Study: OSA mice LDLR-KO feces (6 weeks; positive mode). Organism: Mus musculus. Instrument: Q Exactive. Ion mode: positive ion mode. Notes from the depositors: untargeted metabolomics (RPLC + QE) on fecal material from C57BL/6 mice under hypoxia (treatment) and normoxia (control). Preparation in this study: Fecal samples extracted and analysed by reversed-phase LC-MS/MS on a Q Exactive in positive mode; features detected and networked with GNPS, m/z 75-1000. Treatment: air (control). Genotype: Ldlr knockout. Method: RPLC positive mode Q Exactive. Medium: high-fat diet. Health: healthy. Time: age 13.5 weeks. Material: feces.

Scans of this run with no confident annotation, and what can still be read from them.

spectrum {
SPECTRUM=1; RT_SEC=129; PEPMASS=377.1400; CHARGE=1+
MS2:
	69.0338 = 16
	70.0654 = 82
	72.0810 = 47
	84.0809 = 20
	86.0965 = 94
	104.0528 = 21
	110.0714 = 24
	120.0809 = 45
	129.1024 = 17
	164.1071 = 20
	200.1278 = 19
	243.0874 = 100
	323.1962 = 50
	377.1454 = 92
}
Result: Small ions: 120.0809 C8H10N+, 86.0965 C5H12N+, 84.0809 C5H10N+, 72.0810 C4H10N+, 70.0654 C4H8N+. Often a marker: 120.0809 (phenylalanine immonium), 86.0965 (leucine or isoleucine immonium), 84.0809 (lysine or pipecolate immonium); isomers are possible. No formula scored well. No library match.

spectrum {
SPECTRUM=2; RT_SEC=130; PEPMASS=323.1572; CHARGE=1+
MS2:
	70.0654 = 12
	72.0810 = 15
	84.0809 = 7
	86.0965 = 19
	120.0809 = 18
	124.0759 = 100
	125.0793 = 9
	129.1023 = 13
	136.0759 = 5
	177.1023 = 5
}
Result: Best ion formula, uncertain: C16H23N2O5+.
Fragment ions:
- 70.0654: C4H8N+
- 72.0810: C4H10N+
- 84.0809: C5H10N+
- 86.0965: C5H12N+
- 120.0809: C8H10N+
- 124.0759: C7H10NO+
- 129.1023: C6H13N2O+
- 136.0759: C8H10NO+
- 177.1023: C10H13N2O+

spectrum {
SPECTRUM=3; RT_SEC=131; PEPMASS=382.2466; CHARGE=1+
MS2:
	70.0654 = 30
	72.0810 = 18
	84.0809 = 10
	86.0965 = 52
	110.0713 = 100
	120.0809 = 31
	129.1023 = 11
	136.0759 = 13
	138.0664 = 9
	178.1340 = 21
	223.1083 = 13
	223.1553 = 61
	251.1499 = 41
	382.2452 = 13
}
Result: [M+H]+ of C18H31N5O4; a weak lead is CCC(C)C(NC(=O)C(Cc1cnc[nH]1)NC(=O)C(N)CC(C)C)C(=O)O or something close to it. Likely class: Polypeptides.
Fragment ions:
- 70.0654: C4H8N+
- 72.0810: C4H10N+
- 84.0809: C5H10N+
- 86.0965: C5H12N+
- 110.0713: C5H8N3+
- 120.0809: C8H10N+
- 129.1023: C6H13N2O+
- 136.0759: C8H10NO+
- 138.0664: C6H8N3O+
- 178.1340: C10H16N3+
- 223.1083: C11H15N2O3+
- 223.1553: C11H19N4O+
- 251.1499: C12H19N4O2+
- 382.2452: C18H32N5O4+ precursor

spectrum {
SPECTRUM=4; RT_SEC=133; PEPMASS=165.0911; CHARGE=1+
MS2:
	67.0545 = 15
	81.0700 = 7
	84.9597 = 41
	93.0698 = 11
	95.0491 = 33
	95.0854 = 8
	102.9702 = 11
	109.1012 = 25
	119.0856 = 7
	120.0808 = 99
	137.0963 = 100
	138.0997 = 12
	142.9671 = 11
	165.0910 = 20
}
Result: Losses from the precursor: CO to 137.0963. Small ions: 120.0808 C8H10N+, 119.0856 C9H11+, 109.1012 C8H13+, 95.0854 C7H11+, 93.0698 C7H9+, 81.0700 C6H9+, 67.0545 C5H7+. Often a marker: 120.0808 (phenylalanine immonium); isomers are possible. No formula scored well. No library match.

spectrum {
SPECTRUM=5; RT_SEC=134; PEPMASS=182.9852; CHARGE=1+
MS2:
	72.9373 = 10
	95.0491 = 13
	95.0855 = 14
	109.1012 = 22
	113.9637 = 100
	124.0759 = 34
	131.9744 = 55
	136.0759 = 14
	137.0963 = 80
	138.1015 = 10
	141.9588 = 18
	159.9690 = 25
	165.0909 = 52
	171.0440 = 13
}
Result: Likely inorganic or metal-containing ion. A better scan would help confirm this.

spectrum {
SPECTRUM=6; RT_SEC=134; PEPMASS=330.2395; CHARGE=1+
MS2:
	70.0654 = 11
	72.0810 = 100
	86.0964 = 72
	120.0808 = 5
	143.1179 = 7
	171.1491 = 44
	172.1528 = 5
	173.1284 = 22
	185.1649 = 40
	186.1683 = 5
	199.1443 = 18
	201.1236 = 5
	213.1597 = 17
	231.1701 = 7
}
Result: [M+H]+ of C16H31N3O4; a weak lead is Val-Val-Ile, CCC(C)C(NC(=O)C(NC(=O)C(N)C(C)C)C(C)C)C(=O)O or something close to it. Likely class: Polypeptides.
Fragment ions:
- 70.0654: C4H8N+
- 72.0810: C4H10N+
- 86.0964: C5H12N+
- 120.0808: C8H10N+
- 143.1179: C7H15N2O+
- 171.1491: C9H19N2O+
- 173.1284: C8H17N2O2+
- 185.1649: C10H21N2O+
- 199.1443: C10H19N2O2+
- 201.1236: C9H17N2O3+
- 213.1597: C11H21N2O2+
- 231.1701: C11H23N2O3+ (loss of C5H9NO)
Ranked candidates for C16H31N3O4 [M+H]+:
- Val-Val-Ile, CCC(C)C(NC(=O)C(NC(=O)C(N)C(C)C)C(C)C)C(=O)O (0.21)
- Val-Ile-Val, CCC(C)C(NC(=O)C(N)C(C)C)C(=O)NC(C(=O)O)C(C)C (0.13)
- something else (0.66)

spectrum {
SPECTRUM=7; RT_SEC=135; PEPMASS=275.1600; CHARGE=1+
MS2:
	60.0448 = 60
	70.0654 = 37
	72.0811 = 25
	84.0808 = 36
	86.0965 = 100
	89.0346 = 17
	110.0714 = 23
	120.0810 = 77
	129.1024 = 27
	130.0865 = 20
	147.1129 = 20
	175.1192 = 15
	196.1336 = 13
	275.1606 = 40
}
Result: Ion C12H23N2O5+, likely [M+H]+ of C12H22N2O5; structure open. Likely class: Carboxylic acids and derivatives.
Fragment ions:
- 60.0448: C2H6NO+
- 70.0654: C4H8N+
- 72.0811: C4H10N+
- 84.0808: C5H10N+
- 86.0965: C5H12N+
- 89.0346: C2H5N2O2+
- 120.0810: C8H10N+
- 129.1024: C6H13N2O+
- 130.0865: C6H12NO2+
- 147.1129: C6H15N2O2+
- 196.1336: C11H18NO2+ (loss of CH5NO3)
- 275.1606: C12H23N2O5+ precursor

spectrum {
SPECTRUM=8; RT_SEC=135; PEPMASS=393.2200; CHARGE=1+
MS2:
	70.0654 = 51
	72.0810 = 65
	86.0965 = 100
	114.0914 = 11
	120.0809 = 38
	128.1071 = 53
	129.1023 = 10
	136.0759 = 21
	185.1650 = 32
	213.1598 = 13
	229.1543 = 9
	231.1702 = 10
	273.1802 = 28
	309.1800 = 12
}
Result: Small ions: 120.0809 C8H10N+, 86.0965 C5H12N+, 72.0810 C4H10N+, 70.0654 C4H8N+. Often a marker: 120.0809 (phenylalanine immonium), 86.0965 (leucine or isoleucine immonium), 70.0654 (proline immonium); isomers are possible. No formula scored well. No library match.

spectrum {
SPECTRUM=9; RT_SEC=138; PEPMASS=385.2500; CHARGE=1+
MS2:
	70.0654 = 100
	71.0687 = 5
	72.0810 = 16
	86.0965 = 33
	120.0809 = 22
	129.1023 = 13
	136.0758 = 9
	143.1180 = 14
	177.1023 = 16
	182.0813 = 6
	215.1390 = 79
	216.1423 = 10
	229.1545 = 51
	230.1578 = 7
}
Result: Small ions: 120.0809 C8H10N+, 86.0965 C5H12N+, 72.0810 C4H10N+, 70.0654 C4H8N+. Often a marker: 120.0809 (phenylalanine immonium), 86.0965 (leucine or isoleucine immonium), 70.0654 (proline immonium); isomers are possible. Formula candidates: C23H33N2O3+, score 0.12. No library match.

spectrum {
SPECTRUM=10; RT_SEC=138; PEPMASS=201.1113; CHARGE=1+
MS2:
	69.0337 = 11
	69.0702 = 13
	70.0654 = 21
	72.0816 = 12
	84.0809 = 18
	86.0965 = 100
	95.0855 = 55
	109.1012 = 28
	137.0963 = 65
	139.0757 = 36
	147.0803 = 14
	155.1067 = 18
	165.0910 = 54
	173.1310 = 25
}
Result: Losses from the precursor: 2 H2O to 165.0910, CH2O2 to 155.1067, 3 H2O to 147.0803, CH2O2 + H2O to 137.0963. Small ions: 109.1012 C8H13+, 95.0855 C7H11+, 84.0809 C5H10N+, 72.0816 C4H10N+, 70.0654 C4H8N+, 69.0702 C5H9+. Often a marker: 84.0809 (lysine or pipecolate immonium), 70.0654 (proline immonium); isomers are possible. No formula scored well. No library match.

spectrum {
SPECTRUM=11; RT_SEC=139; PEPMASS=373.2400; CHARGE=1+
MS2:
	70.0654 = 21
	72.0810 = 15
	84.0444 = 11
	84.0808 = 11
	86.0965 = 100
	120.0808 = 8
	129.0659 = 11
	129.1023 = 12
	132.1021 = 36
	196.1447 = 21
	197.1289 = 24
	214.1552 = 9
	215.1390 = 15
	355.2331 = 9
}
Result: Small ions: 120.0808 C8H10N+, 86.0965 C5H12N+, 84.0808 C5H10N+, 84.0444 C4H6NO+, 72.0810 C4H10N+, 70.0654 C4H8N+. Often a marker: 86.0965 (leucine or isoleucine immonium), 70.0654 (proline immonium); isomers are possible. No formula scored well. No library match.

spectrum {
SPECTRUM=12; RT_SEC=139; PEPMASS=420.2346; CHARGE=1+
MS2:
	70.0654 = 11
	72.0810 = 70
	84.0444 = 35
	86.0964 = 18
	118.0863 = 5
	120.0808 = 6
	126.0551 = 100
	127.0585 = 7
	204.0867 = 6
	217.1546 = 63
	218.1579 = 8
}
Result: Best ion formula, uncertain: C18H34N3O8+.
Fragment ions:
- 70.0654: C4H8N+
- 72.0810: C4H10N+
- 84.0444: C4H6NO+
- 86.0964: C5H12N+
- 118.0863: C5H12NO2+
- 120.0808: C8H10N+
- 126.0551: C6H8NO2+
- 204.0867: C8H14NO5+
- 217.1546: C10H21N2O3+

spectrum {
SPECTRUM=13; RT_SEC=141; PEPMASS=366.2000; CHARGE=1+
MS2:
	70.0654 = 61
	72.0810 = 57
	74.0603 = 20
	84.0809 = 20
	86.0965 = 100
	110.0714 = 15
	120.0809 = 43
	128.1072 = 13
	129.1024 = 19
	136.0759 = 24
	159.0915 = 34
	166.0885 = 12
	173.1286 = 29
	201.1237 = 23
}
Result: [M+H]+ of C18H27N3O5; a weak lead is Ser-Ile-Phe, CCC(C)C(NC(=O)C(N)CO)C(=O)NC(Cc1ccccc1)C(=O)O or something close to it. Likely class: Polypeptides.
Fragment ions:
- 70.0654: C4H8N+
- 72.0810: C4H10N+
- 74.0603: C3H8NO+
- 84.0809: C5H10N+
- 86.0965: C5H12N+
- 110.0714: C5H8N3+
- 120.0809: C8H10N+
- 128.1072: C7H14NO+
- 129.1024: C6H13N2O+
- 136.0759: C8H10NO+
- 159.0915: C10H11N2+
- 173.1286: C8H17N2O2+
- 201.1237: C9H17N2O3+

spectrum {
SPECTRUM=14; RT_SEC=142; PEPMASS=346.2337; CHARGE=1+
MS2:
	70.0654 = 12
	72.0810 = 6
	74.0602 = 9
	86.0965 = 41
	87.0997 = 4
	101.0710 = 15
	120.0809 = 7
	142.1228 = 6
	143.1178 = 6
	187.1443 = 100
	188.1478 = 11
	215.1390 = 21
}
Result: [M+H]+ of C16H31N3O5; a weak lead is Thr-Leu-Ile, CCC(C)C(NC(=O)C(CC(C)C)NC(=O)C(N)C(C)O)C(=O)O or something close to it.
Fragment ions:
- 70.0654: C4H8N+
- 72.0810: C4H10N+
- 74.0602: C3H8NO+
- 86.0965: C5H12N+
- 101.0710: C4H9N2O+
- 120.0809: C8H10N+
- 142.1228: C8H16NO+
- 143.1178: C7H15N2O+
- 187.1443: C9H19N2O2+
- 215.1390: C10H19N2O3+
Ranked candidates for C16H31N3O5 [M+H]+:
- Thr-Ile-Ile, CCC(C)C(NC(=O)C(NC(=O)C(N)C(C)O)C(C)CC)C(=O)O (0.13)
- Thr-Ile-Leu, CCC(C)C(NC(=O)C(N)C(C)O)C(=O)NC(CC(C)C)C(=O)O (0.07)
- Thr-Leu-Ile, CCC(C)C(NC(=O)C(CC(C)C)NC(=O)C(N)C(C)O)C(=O)O (0.05)
- something else (0.75)

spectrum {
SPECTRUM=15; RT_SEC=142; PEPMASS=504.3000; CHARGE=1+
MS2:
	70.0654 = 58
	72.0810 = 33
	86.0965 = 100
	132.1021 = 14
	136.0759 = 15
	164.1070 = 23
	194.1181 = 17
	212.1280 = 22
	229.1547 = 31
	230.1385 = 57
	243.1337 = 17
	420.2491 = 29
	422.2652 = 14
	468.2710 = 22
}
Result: Best ion formula, uncertain: C21H46NO12+. This spectrum alone may not be enough to confirm it.
Fragment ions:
- 164.1070: C10H14NO+
- 194.1181: C11H16NO2+
- 212.1280: C11H18NO3+
- 230.1385: C11H20NO4+

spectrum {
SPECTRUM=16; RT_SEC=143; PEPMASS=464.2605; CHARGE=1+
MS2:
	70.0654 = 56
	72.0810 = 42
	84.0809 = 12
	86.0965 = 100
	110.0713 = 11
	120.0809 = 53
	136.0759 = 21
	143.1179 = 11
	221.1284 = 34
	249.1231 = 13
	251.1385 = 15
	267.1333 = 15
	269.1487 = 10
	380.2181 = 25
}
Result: Small ions: 120.0809 C8H10N+, 86.0965 C5H12N+, 84.0809 C5H10N+, 72.0810 C4H10N+, 70.0654 C4H8N+. Often a marker: 120.0809 (phenylalanine immonium), 86.0965 (leucine or isoleucine immonium), 70.0654 (proline immonium); isomers are possible. No formula scored well. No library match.

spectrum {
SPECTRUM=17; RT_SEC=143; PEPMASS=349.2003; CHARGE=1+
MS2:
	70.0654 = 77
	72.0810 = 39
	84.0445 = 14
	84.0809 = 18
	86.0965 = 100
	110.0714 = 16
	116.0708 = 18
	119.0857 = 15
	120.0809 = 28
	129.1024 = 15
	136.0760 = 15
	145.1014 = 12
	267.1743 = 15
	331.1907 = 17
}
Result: Losses from the precursor: H2O to 331.1907. Small ions: 145.1014 C11H13+, 120.0809 C8H10N+, 119.0857 C9H11+, 116.0708 C5H10NO2+, 86.0965 C5H12N+, 84.0809 C5H10N+, 84.0445 C4H6NO+, 72.0810 C4H10N+, 70.0654 C4H8N+. Often a marker: 120.0809 (phenylalanine immonium), 86.0965 (leucine or isoleucine immonium), 84.0809 (lysine or pipecolate immonium); isomers are possible. No formula scored well. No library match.

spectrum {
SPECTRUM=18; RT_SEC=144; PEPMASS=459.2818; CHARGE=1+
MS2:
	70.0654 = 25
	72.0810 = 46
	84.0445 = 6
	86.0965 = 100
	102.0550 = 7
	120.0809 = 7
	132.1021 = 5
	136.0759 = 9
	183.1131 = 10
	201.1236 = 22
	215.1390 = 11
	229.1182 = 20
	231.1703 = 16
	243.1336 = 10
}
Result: Best ion formula, uncertain: C21H39N4O7+.
Fragment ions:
- 70.0654: C4H8N+
- 72.0810: C4H10N+
- 84.0445: C4H6NO+
- 86.0965: C5H12N+
- 102.0550: C4H8NO2+
- 120.0809: C8H10N+
- 132.1021: C6H14NO2+
- 136.0759: C8H10NO+
- 183.1131: C9H15N2O2+
- 201.1236: C9H17N2O3+
- 215.1390: C10H19N2O3+
- 229.1182: C10H17N2O4+
- 231.1703: C11H23N2O3+
- 243.1336: C11H19N2O4+

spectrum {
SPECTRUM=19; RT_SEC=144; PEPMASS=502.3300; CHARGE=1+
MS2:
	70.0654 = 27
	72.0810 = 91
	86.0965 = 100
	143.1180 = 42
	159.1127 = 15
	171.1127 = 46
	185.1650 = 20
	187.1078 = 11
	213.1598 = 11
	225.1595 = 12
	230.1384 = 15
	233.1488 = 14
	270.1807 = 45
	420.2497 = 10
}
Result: Small ions: 86.0965 C5H12N+, 72.0810 C4H10N+, 70.0654 C4H8N+. Often a marker: 86.0965 (leucine or isoleucine immonium), 70.0654 (proline immonium); isomers are possible. Formula candidates: C25H48N3O5S+, score 0.09. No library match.

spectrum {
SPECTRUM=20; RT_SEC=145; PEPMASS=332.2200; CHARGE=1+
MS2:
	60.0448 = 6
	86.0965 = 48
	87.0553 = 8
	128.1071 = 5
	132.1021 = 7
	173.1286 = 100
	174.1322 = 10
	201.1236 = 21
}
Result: [M+H]+ of C15H29N3O5; a weak lead is Ser-Ile-Leu, CCC(C)C(NC(=O)C(N)CO)C(=O)NC(CC(C)C)C(=O)O or something close to it. Likely class: Carboxylic acids and derivatives.
Fragment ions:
- 60.0448: C2H6NO+
- 86.0965: C5H12N+
- 87.0553: C3H7N2O+
- 128.1071: C7H14NO+
- 132.1021: C6H14NO2+
- 173.1286: C8H17N2O2+
- 201.1236: C9H17N2O3+
Ranked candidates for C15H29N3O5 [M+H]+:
- Ser-Ile-Ile, CCC(C)C(NC(=O)C(NC(=O)C(N)CO)C(C)CC)C(=O)O (0.16)
- Ser-Ile-Leu, CCC(C)C(NC(=O)C(N)CO)C(=O)NC(CC(C)C)C(=O)O (0.10)
- Ser-Leu-Leu, CC(C)CC(NC(=O)C(CC(C)C)NC(=O)C(N)CO)C(=O)O (0.04)
- Ser-Leu-Ile, CCC(C)C(NC(=O)C(CC(C)C)NC(=O)C(N)CO)C(=O)O (0.04)
- something else (0.66)

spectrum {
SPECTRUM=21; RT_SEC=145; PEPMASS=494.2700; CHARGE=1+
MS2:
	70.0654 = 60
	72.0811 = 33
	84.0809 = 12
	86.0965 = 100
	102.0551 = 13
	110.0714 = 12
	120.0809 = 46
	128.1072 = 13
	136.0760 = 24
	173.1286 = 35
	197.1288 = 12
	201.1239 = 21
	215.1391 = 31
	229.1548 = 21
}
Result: Small ions: 120.0809 C8H10N+, 102.0551 C4H8NO2+, 86.0965 C5H12N+, 84.0809 C5H10N+, 72.0811 C4H10N+, 70.0654 C4H8N+. Often a marker: 120.0809 (phenylalanine immonium), 86.0965 (leucine or isoleucine immonium), 70.0654 (proline immonium); isomers are possible. No formula scored well. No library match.

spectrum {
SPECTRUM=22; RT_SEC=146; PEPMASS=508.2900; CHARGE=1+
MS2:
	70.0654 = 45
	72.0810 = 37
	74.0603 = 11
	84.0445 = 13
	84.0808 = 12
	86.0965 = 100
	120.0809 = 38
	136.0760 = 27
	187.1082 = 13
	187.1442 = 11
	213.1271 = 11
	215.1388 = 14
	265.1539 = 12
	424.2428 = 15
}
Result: Best ion formula, uncertain: C22H42N3O10+. Another ion of the same compound would help confirm this.
Fragment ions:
- 70.0654: C4H8N+
- 72.0810: C4H10N+
- 74.0603: C3H8NO+
- 84.0445: C4H6NO+
- 84.0808: C5H10N+
- 86.0965: C5H12N+
- 120.0809: C8H10N+
- 136.0760: C8H10NO+
- 187.1082: C8H15N2O3+
- 187.1442: C9H19N2O2+
- 213.1271: C15H17O+
- 215.1388: C10H19N2O3+
- 265.1539: C14H21N2O3+
- 424.2428: C21H34N3O6+ (loss of CH8O4)

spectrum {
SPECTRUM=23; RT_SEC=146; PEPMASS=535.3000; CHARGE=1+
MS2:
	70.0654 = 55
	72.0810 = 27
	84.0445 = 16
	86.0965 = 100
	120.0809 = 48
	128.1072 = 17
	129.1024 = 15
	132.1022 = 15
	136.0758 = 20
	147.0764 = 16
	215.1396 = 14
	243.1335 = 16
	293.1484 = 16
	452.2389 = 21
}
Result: Small ions: 120.0809 C8H10N+, 86.0965 C5H12N+, 84.0445 C4H6NO+, 72.0810 C4H10N+, 70.0654 C4H8N+. Often a marker: 120.0809 (phenylalanine immonium), 86.0965 (leucine or isoleucine immonium), 84.0445 (glutamate or glutamine fragment); isomers are possible. No formula scored well. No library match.

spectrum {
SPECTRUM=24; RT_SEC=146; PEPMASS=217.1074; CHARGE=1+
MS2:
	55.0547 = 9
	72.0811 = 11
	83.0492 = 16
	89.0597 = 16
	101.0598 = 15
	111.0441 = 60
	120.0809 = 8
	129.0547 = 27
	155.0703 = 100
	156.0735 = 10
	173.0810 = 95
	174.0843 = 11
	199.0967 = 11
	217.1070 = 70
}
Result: [M+H]+ of C10H16O5; best candidate, uncertain: Lactone G (AA-DEG), O=C1CCCCC(=O)OCCOCCO1.
Fragment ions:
- 55.0547: C4H7+
- 83.0492: C5H7O+
- 89.0597: C4H9O2+
- 101.0598: C5H9O2+
- 111.0441: C6H7O2+
- 129.0547: C6H9O3+ (loss of C4H8O2)
- 155.0703: C8H11O3+ (loss of C2H6O2)
- 173.0810: C8H13O4+ (loss of C2H4O)
- 199.0967: C10H15O4+ (loss of H2O)
- 217.1070: C10H17O5+ precursor
Ranked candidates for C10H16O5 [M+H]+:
- Lactone G (AA-DEG), O=C1CCCCC(=O)OCCOCCO1 (0.62)
- something else (0.38)

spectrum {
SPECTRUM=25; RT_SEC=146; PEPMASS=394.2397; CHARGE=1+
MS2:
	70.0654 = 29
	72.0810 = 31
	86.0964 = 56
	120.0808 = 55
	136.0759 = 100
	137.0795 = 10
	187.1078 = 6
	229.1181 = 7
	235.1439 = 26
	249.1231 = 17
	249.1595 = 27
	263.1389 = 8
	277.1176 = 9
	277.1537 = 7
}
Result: Small ions: 120.0808 C8H10N+, 86.0964 C5H12N+, 72.0810 C4H10N+, 70.0654 C4H8N+. Often a marker: 120.0808 (phenylalanine immonium), 86.0964 (leucine or isoleucine immonium), 70.0654 (proline immonium); isomers are possible. No formula scored well. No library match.

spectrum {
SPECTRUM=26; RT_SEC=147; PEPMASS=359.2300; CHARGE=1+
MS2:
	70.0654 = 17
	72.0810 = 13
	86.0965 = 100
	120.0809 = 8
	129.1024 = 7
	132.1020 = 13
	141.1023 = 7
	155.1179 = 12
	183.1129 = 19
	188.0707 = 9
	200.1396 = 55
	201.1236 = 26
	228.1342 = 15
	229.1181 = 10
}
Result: [M+H]+ of C16H30N4O5; a weak lead is Asn-Leu-Ile, CCC(C)C(NC(=O)C(CC(C)C)NC(=O)C(N)CC(N)=O)C(=O)O or something close to it. Likely class: Polypeptides.
Fragment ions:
- 70.0654: C4H8N+
- 72.0810: C4H10N+
- 86.0965: C5H12N+
- 120.0809: C8H10N+
- 129.1024: C6H13N2O+
- 132.1020: C6H14NO2+
- 141.1023: C7H13N2O+
- 155.1179: C8H15N2O+
- 183.1129: C9H15N2O2+
- 188.0707: C11H10NO2+
- 200.1396: C9H18N3O2+
- 201.1236: C9H17N2O3+
- 228.1342: C10H18N3O3+
- 229.1181: C10H17N2O4+

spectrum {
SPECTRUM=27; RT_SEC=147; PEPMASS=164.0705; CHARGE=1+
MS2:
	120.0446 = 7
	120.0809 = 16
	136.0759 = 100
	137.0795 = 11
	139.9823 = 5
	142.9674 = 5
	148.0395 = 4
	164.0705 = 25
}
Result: [M+H-H2O]+ of C9H11NO3; a weak lead is Tyrosine, NC(Cc1ccc(O)cc1)C(=O)O or something close to it.
Fragment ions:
- 120.0446: C7H6NO+ (loss of C2H4O)
- 120.0809: C8H10N+ (loss of CO2)
- 136.0759: C8H10NO+ (loss of CO)
- 148.0395: C8H6NO2+ (loss of CH4)
- 164.0705: C9H10NO2+ precursor
Ranked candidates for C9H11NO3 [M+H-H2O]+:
- Tyrosine, NC(Cc1ccc(O)cc1)C(=O)O (0.07)
- 3-Hydroxyphenylalanine, NC(Cc1cccc(O)c1)C(=O)O (0.03)
- something else (0.90)

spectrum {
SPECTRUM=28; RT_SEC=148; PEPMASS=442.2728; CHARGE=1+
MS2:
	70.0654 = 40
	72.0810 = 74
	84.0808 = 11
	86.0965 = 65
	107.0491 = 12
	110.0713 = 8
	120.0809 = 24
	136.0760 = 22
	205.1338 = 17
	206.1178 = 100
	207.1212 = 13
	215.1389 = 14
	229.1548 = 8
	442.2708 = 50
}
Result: Ion C25H36N3O4+, likely [M+H]+ of C25H35N3O4; structure open. Likely class: Phenols.
Fragment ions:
- 70.0654: C4H8N+
- 72.0810: C4H10N+
- 84.0808: C5H10N+
- 86.0965: C5H12N+
- 107.0491: C7H7O+
- 110.0713: C5H8N3+
- 120.0809: C8H10N+
- 136.0760: C8H10NO+
- 205.1338: C12H17N2O+
- 206.1178: C12H16NO2+
- 215.1389: C10H19N2O3+
- 229.1548: C11H21N2O3+
- 442.2708: C25H36N3O4+ precursor
Ranked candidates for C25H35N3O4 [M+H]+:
- NCCCCN(CCCNC(=O)CCc1ccc(O)cc1)C(=O)CCc1ccc(O)cc1 (in silico) (0.09)
- O=C(CCc1ccc(O)cc1)NCCCCNCCCNC(=O)CCc1ccc(O)cc1 (in silico) (0.05)
- something else (0.86)

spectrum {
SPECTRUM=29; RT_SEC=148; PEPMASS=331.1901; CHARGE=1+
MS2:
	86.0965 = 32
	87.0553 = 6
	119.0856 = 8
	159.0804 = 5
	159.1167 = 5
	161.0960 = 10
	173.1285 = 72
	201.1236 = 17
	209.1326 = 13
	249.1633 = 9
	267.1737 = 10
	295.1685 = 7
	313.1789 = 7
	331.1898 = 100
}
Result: Losses from the precursor: CH2O2 + H2O to 267.1737. Small ions: 159.1167 C12H15+, 119.0856 C9H11+, 87.0553 C3H7N2O+, 86.0965 C5H12N+. Often a marker: 86.0965 (leucine or isoleucine immonium); isomers are possible. No formula scored well. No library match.
